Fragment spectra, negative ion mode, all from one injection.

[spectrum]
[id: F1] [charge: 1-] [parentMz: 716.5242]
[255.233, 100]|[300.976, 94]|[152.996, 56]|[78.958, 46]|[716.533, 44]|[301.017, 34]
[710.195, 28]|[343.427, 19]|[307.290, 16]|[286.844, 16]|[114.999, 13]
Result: Tentative composition C39H75NO8P-. Observed at 11.2 min. Energy setting: 40.

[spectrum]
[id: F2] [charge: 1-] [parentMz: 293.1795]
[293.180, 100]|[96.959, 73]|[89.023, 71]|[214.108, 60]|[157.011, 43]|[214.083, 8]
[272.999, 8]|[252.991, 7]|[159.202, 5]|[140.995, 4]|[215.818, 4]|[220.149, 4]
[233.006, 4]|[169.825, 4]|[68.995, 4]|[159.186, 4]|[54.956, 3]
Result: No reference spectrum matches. No formula scored well. The spectrum may be mixed. Observed at 11.2 min. Energy setting: 40.

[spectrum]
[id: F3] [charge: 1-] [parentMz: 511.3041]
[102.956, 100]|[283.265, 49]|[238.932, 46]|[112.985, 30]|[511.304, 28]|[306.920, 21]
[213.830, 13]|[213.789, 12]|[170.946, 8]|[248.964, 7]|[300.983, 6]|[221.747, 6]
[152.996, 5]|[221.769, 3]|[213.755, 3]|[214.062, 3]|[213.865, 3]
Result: Tentative composition C24H48O9P-. Some main peaks are unassigned, so the spectrum may be mixed. The spectrum may be mixed. Observed at 11.2 min. Energy setting: 40.

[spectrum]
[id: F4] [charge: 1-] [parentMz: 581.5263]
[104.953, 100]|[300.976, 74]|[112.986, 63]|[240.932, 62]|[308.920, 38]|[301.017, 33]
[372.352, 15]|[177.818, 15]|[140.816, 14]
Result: Likely inorganic or metal-containing ion. (p = 0.80) The spectrum may be mixed. Observed at 11.2 min. Energy setting: 40.

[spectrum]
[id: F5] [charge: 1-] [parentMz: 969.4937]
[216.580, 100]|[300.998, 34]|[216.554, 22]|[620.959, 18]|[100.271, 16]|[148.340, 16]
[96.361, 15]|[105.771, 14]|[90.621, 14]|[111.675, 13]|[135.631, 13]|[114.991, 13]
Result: Tentative composition C47H77F3O15P-. This ion alone may not settle the call. Some main peaks are unassigned, so the spectrum may be mixed. Observed at 11.2 min. Energy setting: 40.

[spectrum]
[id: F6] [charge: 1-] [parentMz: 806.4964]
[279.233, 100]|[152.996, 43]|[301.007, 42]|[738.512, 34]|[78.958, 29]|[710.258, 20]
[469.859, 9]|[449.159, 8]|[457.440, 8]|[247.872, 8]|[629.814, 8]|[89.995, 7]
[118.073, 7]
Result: Composition C42H74NNaO10P-; not identified further. This ion alone may not settle the call. Observed at 11.1 min. Energy setting: 40.

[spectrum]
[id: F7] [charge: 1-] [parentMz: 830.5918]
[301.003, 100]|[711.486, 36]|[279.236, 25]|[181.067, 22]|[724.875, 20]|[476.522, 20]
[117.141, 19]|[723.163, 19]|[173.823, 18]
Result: Tentative composition C45H85NO10P-. Observed at 11.2 min. Energy setting: 40.

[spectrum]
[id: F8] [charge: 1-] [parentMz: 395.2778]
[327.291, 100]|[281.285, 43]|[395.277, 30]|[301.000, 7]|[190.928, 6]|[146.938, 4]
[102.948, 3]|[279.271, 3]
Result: Tentative composition C21H40NaO5-. This ion alone may not settle the call. Observed at 11.2 min. Energy setting: 40.

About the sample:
Species: Triticum aestivum
Instrument: Thermo Q Exactive HF-X Orbitrap
Run details: material: grain; extract: 80% methanol; strain: Zhoumai 22; method: negative polarity, C18; cultivar: ZM22; chromatography: Reversed phase; Thermo Hypersil GOLD C18 (100 x 2.1mm, 1.9um)
Project: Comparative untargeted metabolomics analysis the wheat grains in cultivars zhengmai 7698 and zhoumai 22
